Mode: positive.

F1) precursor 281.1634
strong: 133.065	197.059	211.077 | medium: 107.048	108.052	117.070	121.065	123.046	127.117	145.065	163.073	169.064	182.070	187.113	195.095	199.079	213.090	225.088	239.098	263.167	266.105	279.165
Small ions: 121.065 C8H9O+, 117.070 C9H9+. No confident formula. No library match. RT = 4.4 min

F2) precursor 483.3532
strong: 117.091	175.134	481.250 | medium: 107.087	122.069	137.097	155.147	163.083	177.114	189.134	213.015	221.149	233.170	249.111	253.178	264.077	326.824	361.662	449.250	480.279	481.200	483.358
Tentatively PPG (8), CC(O)COC(C)COC(C)COC(C)COC(C)COC(C)COC(C)COC(C)CO (C24H50O9, [M+H]+). RT = 4.3 min

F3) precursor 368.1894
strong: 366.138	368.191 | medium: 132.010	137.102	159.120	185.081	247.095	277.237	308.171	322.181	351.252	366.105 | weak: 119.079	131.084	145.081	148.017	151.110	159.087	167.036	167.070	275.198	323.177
Ion formula probably C19H30NO4S+. This spectrum alone may not be enough to confirm it. RT = 4.2 min

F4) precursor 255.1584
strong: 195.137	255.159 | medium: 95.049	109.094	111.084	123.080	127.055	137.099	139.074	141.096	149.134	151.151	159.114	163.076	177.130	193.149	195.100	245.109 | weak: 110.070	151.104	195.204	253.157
Composition C14H23O4+; not identified further. A better scan would help confirm this. RT = 4.3 min

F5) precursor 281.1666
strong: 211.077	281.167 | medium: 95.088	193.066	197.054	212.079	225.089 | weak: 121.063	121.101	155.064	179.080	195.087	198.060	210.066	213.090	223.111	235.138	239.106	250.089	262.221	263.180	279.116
Small ions: 121.101 C9H13+. No confident formula. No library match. RT = 4.4 min

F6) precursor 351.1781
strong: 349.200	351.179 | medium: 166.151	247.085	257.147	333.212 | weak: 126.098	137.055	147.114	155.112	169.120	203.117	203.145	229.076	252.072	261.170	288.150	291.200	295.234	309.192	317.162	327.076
Ion formula probably C17H28NaO6+. This spectrum alone may not be enough to confirm it. RT = 4.3 min

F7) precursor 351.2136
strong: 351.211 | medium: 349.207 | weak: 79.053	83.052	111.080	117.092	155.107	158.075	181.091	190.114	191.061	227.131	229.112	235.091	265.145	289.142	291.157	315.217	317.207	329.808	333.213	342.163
Small ions: 155.107 C9H15O2+, 111.080 C7H11O+, 79.053 C6H7+. No confident formula. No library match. RT = 4.3 min

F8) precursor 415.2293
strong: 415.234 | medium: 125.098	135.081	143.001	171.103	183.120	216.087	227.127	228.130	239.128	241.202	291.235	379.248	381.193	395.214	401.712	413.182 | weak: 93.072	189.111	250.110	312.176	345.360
No confident formula. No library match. RT = 4.2 min

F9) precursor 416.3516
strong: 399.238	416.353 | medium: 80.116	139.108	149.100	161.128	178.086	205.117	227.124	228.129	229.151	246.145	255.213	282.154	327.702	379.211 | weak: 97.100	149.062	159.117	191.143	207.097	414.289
Ion formula probably C27H46NO2+. RT = 4.3 min

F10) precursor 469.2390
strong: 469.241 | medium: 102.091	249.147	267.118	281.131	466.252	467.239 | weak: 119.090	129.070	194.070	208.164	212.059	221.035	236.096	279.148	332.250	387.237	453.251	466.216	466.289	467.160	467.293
Small ions: 129.070 C10H9+, 102.091 C5H12NO+. No confident formula. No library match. RT = 4.4 min

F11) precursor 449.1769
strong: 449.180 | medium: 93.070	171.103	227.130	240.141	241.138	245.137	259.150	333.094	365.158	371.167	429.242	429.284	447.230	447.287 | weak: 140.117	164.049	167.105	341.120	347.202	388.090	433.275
Ion formula probably C21H30NaO9+. A better scan would help confirm this. RT = 4.4 min

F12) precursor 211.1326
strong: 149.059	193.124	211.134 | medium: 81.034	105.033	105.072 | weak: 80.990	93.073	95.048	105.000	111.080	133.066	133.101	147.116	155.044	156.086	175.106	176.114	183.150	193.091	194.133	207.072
Small ions: 147.116 C11H15+, 133.101 C10H13+, 111.080 C7H11O+. No confident formula. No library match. RT = 4.3 min

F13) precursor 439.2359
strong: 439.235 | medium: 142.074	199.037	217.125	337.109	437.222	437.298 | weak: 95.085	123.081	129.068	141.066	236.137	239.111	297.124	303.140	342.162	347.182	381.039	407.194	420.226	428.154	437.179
Small ions: 123.081 C8H11O+, 95.085 C7H11+. No confident formula. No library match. RT = 4.4 min

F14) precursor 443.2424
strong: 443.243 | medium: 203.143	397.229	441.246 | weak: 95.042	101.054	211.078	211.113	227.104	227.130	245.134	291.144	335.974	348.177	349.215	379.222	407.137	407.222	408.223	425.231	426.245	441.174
Composition C26H35O6+; not identified further. A better scan would help confirm this. RT = 4.4 min

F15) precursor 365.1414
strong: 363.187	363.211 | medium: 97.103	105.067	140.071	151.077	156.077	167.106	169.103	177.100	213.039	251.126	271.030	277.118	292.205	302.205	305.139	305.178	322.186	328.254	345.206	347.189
Small ions: 140.071 C7H10NO2+. No confident formula. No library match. RT = 4.3 min

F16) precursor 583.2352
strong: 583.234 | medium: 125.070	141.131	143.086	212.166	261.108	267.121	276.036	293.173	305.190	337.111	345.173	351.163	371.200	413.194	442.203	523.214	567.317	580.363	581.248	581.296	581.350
Ion formula probably C26H40NaO13+. A better scan would help confirm this. RT = 4.3 min

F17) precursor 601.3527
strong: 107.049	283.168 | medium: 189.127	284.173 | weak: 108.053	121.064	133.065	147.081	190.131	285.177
Ion formula probably C38H49O6+. RT = 4.2 min.
Peak formulas, by exact mass: 283.168 = C19H23O2+; 189.127 = C13H17O+; 147.081 = C10H11O+; 133.065 = C9H9O+; 107.049 = C7H7O+

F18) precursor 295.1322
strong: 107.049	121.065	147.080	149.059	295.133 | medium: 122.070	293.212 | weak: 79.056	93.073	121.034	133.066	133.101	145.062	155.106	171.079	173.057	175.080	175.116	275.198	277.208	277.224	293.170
Composition C19H19O3+; not identified further. A better scan would help confirm this. RT = 4.3 min.
Peak formulas, by exact mass: 295.133 = precursor; 149.059 = C9H9O2+; 147.080 = C10H11O+; 133.101 = C10H13+; 121.065 = C8H9O+; 107.049 = C7H7O+

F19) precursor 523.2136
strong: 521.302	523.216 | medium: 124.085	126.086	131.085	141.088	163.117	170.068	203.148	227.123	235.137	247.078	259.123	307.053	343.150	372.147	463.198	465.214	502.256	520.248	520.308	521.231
Ion formula probably C24H36NaO11+. A better scan would help confirm this. RT = 4.3 min

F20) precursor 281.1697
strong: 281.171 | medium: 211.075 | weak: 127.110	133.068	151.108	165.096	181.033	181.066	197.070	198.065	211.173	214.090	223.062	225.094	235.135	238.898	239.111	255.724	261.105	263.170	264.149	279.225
Small ions: 151.108 C5H15N2O3+. No confident formula. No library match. RT = 4.4 min

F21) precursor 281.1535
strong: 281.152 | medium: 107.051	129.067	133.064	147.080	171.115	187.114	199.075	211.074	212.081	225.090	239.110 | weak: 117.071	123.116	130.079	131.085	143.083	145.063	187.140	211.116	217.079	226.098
Composition C19H21O2+; not identified further. RT = 4.4 min

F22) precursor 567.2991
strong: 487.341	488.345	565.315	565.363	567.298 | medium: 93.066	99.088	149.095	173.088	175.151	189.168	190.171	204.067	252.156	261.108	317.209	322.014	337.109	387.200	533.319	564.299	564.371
Ion formula probably C30H47O8S+. RT = 4.3 min

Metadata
Source: Homo sapiens
Acquired on: maXis
Material: feces
Title: Danone fermentation study
